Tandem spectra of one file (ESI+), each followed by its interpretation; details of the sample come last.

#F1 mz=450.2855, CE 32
50.029 29
70.065 14 C4H8N+
72.081 91 C4H10N+
81.069 14 C6H9+
114.056 13 C5H8NO2+
152.071 14 C8H10NO2+
192.103 27 C11H14NO2+
206.117 22 C12H16NO2+
239.153 17 C13H21NO3+•
274.187 18
291.703 14
302.176 20 C18H24NO3+
316.192 24
320.187 45 C18H26NO4+
334.203 57 C19H28NO4+
403.230 34
432.272 129
450.285 999 precursor
Identity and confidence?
Tentative composition C25H40NO6+. The spectrum may be mixed. RT 477 s.
Possible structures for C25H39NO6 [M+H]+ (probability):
  0.13 Erythrophleguine, COC(=O)C1(C)CCCC2(C)C3CCC(=CC(=O)OCCN(C)C)C(C)C3C(=O)C(O)C12
  0.05 COC(=O)C1(C)C(O)CCC2(C)C3CCC(=CC(=O)OCCN(C)C)C(C)C3C(=O)CC21
  0.82 other

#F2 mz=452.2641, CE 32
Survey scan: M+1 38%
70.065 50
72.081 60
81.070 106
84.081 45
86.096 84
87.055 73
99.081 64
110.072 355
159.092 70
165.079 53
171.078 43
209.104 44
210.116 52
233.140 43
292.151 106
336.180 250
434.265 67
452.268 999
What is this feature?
By mass alone: 159.092 C10H11N2+, 99.081 C6H11O+, 87.055 C3H7N2O+, 86.096 C5H12N+, 84.081 C5H10N+, 81.070 C6H9+, 72.081 C4H10N+, 70.065 C4H8N+. Often a marker: 159.092 (tryptophan immonium), 86.096 (leucine or isoleucine immonium); isomers are possible. RT 478 s.

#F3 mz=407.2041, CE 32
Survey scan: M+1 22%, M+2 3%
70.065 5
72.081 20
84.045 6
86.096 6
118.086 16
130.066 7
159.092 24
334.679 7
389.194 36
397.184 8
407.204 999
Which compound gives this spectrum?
Precursor loses H2O to 389.194. Formula candidates: C18H27N6O5+ (84% of fragment height). The first would be C18H26N6O5 as [M+H]+. Under C18H27N6O5+: peaks explained: 389.194 C18H25N6O4+, 159.092 C10H11N2+, 130.066 C9H8N+, 118.086 C5H12NO2+, 86.096 C5H12N+, 84.045 C4H6NO+, 72.081 C4H10N+, 70.065 C4H8N+. RT 478 s.

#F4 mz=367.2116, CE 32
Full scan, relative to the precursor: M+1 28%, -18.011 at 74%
79.054 171 C6H7+
81.070 223 C6H9+
95.086 137 C7H11+
119.086 153 C9H11+
129.070 145 C10H9+
143.086 145 C11H11+
158.059 133
173.099 177
183.117 154 C14H15+
211.109 158
225.164 153 C17H21+
229.120 136
269.154 133 C18H21O2+
295.169 413 C20H23O2+
313.180 494 C20H25O3+
331.191 447 C20H27O4+
349.194 266
367.212 999 precursor
Identity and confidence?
Tentative composition C20H31O6+. RT 479 s.

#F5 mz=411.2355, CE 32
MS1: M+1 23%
81.070 14 C6H9+
249.167 8
294.171 13
295.172 41
379.268 10
393.225 83 C20H34NaO6+
411.237 999 precursor
Identity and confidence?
Likely formula C20H36O7 ([M+Na]+, ion C20H36NaO7+). RT 479 s.

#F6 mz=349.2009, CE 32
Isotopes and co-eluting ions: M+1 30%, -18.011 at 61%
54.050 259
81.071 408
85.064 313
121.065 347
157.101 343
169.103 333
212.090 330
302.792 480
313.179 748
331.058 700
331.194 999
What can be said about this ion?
Composition C20H29O5+; not identified further. RT 479 s.

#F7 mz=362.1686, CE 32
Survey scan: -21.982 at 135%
109.997 49
138.053 168 C5H9NNaO2+
265.116 145 C11H18N2NaO4+
362.168 999 precursor
Which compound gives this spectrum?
Tentative composition C16H25N3NaO5+. RT 480 s.
Possible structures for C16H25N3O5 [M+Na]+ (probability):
  0.30 CCC(C)C(NC(=O)C1CCC(=O)N1)C(=O)N1CCCC1C(=O)O
  0.09 CC(C)CC(NC(=O)C1CCC(=O)N1)C(=O)N1CCCC1C(=O)O
  0.05 CCCCC(NC(=O)C1CCC(=O)N1)C(=O)N1CCCC1C(=O)O
  0.56 other

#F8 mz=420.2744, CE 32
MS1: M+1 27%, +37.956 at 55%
70.065 999 C4H8N+
115.013 17
198.146 14
204.023 16
297.186 44
315.195 187 C20H27O3+
333.206 163 C20H29O4+
420.274 203 precursor
What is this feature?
Tentative composition C24H38NO5+. RT 480 s.

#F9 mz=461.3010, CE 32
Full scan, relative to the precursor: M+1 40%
84.081 213 C5H10N+
86.096 47 C5H12N+
103.945 20
120.080 27 C8H10N+
131.085 18 C10H11+
188.146 21
203.159 22
204.137 54
206.157 47
217.171 34 C14H21N2+
332.226 58 C23H28N2+•
417.318 121
443.289 43 C26H39N2O4+
444.271 29
461.302 999 precursor
Identity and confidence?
Tentative composition C26H41N2O5+. A better scan would help confirm this. RT 480 s.

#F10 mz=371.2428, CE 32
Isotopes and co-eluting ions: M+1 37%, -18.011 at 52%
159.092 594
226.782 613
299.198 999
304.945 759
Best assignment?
Composition C20H35O6+; not identified further. A better scan would help confirm this. RT 480 s.

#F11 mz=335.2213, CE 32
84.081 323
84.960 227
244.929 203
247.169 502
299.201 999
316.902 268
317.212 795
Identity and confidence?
Precursor loses H2O to 317.212, 2 H2O to 299.201. By mass alone: 84.081 C5H10N+. Often a marker: 84.081 (lysine or pipecolate immonium); isomers are possible. The spectrum may be mixed. RT 481 s.

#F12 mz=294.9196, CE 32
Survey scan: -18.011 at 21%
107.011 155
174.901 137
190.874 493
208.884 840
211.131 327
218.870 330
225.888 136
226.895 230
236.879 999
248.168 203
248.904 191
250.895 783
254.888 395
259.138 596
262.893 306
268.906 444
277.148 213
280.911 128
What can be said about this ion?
Likely inorganic or metal-containing ion. RT 481 s.

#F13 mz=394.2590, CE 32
64.047 27
138.091 49 C8H12NO+
139.099 28
152.108 84 C9H14NO+
182.845 25
218.119 72 C13H16NO2+
280.193 46
376.246 48
394.259 999 precursor
Identity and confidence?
Tentative composition C22H36NO5+. The spectrum may be mixed. RT 481 s.
Possible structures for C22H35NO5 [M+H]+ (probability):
  0.20 CCN1CC2(C)CCC(O)C34C1C(C(O)C23)C12CC(CCC14)C(O)(CO)C2O
  0.80 other

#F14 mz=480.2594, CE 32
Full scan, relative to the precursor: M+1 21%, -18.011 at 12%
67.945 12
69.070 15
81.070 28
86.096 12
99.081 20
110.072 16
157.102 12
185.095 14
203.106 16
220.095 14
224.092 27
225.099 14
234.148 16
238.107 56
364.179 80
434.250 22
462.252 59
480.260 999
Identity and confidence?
By mass alone: 157.102 C12H13+, 110.072 C5H8N3+, 99.081 C6H11O+, 86.096 C5H12N+, 81.070 C6H9+, 69.070 C5H9+. Often a marker: 110.072 (histidine immonium), 86.096 (leucine or isoleucine immonium); isomers are possible. RT 482 s.

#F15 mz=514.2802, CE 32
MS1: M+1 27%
70.065 37 C4H8N+
72.081 40 C4H10N+
84.044 38 C4H6NO+
84.081 40 C5H10N+
86.097 114 C5H12N+
91.055 25 C7H7+
107.050 29 C7H7O+
110.071 99
120.082 31 C8H10N+
123.045 26 C7H7O2+
129.102 26
136.076 48 C8H10NO+
236.162 22
398.199 22
450.265 50 C28H36NO4+
468.274 80 C28H38NO5+
496.269 61 C29H38NO6+
514.282 999 precursor
Identity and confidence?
Tentative composition C29H40NO7+. A better scan would help confirm this. RT 482 s.

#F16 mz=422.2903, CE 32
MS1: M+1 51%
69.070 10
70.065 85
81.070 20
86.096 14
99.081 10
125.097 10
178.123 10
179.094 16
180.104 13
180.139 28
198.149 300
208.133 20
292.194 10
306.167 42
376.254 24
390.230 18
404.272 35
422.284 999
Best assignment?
Formula candidates: C24H40NO5+ (64% of fragment height). Under C24H40NO5+: fragments: 208.133 C12H18NO2+, 198.149 C11H20NO2+, 180.139 C11H18NO+, 86.096 C5H12N+, 81.070 C6H9+, 70.065 C4H8N+. RT 482 s.

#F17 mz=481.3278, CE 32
81.070 573 C6H9+
84.045 145 C4H6NO+
99.080 233 C6H11O+
130.050 362 C5H8NO3+
131.086 158 C10H11+
157.102 173 C12H13+
173.132 281 C13H17+
183.117 264 C14H15+
201.127 685 C14H17O+
219.137 509
235.157 190 C14H21NO2+•
236.165 505 C14H22NO2+
330.169 228
348.180 242
352.247 186
365.207 999 C19H29N2O5+
436.301 276
463.281 203
Which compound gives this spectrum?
Tentative composition C26H45N2O6+. A better scan would help confirm this. The spectrum may be mixed. RT 482 s.

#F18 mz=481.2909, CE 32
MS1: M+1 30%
81.070 73 C6H9+
84.044 30 C4H6NO+
84.081 29 C5H10N+
99.080 32 C6H11O+
110.071 23
130.050 30 C5H8NO3+
131.086 27 C10H11+
183.117 38 C14H15+
201.127 78 C14H17O+
219.140 49
236.164 53
330.168 27 C16H26O7+•
348.185 23 C22H24N2O2+•
352.246 39
365.207 109 C19H29N2O5+
436.307 52
463.270 35
481.291 999 precursor
What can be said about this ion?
Tentative composition C25H41N2O7+. A better scan would help confirm this. RT 483 s.

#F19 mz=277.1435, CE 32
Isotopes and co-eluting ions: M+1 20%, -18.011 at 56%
72.938 104
84.960 122
117.070 121 C9H9+
159.082 270 C11H11O+
190.874 127
199.113 124
201.092 201 C13H13O2+
206.867 98
208.883 327
217.123 243 C14H17O2+
218.870 174
220.885 111
235.167 248
236.880 112
241.123 188 C16H17O2+
259.133 999 C16H19O3+
262.932 113
262.986 98
Identity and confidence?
Tentative composition C16H21O4+. This ion alone may not settle the call. RT 483 s.

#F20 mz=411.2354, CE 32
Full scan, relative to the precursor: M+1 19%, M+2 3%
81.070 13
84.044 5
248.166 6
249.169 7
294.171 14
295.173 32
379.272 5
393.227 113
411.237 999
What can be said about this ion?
Tentative composition C20H36NaO7+. A better scan would help confirm this. RT 483 s.

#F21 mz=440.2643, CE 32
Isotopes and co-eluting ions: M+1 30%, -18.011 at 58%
81.069 42 C6H9+
99.080 21 C6H11O+
110.072 14
120.079 12
159.117 12 C12H15+
235.158 11
246.146 13
260.162 12
264.161 13 C15H22NO3+
278.177 36
306.174 16
310.167 19
324.180 156 C17H26NO5+
376.252 31
394.259 39 C22H36NO5+
410.256 15
422.260 99
440.265 999 precursor
Which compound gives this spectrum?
Tentative composition C23H38NO7+. RT 483 s.

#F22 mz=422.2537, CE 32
69.070 120 C5H9+
70.065 457 C4H8N+
81.069 212 C6H9+
166.086 112 C9H12NO2+
179.094 169 C10H13NO2+•
180.101 264 C10H14NO2+
198.149 999 C11H20NO2+
208.133 196 C12H18NO2+
260.166 177
306.172 550
358.231 130
376.246 237
390.223 202
404.254 408
What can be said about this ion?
Tentative composition C23H36NO6+. The spectrum may be mixed. RT 483 s.

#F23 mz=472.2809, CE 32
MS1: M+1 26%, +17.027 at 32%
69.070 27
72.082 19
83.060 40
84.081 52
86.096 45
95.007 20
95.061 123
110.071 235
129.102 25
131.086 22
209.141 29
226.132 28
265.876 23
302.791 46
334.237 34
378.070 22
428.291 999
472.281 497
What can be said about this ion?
Precursor loses CO2 to 428.291. By mass alone: 110.071 C5H8N3+, 95.061 C5H7N2+, 84.081 C5H10N+. Often a marker: 110.071 (histidine immonium); isomers are possible. Formula candidates: C26H38N3O5+ (73% of fragment height). RT 484 s.

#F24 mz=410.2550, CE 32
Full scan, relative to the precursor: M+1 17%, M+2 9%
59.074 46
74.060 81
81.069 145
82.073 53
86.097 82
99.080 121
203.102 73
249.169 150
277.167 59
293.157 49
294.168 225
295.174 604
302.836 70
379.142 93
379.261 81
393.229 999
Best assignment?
Composition C22H36NO6+; not identified further. A better scan would help confirm this. RT 484 s.

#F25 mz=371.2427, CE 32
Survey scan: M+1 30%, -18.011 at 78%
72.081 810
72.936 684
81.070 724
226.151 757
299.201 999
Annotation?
Composition C20H35O6+; not identified further. A better scan would help confirm this. RT 484 s.

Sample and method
Organism: Homo sapiens
MS platform: Thermo Q Exactive HF-X Orbitrap
Sample: birth outcome: Not-live birth; clinical group: normal semen quality; material: seminal plasma; seminal quality: NSQ; chromatography: Reversed phase; Acquity UPLC HSS T3 C18 (100 x 2.1mm, 1.8um)
Data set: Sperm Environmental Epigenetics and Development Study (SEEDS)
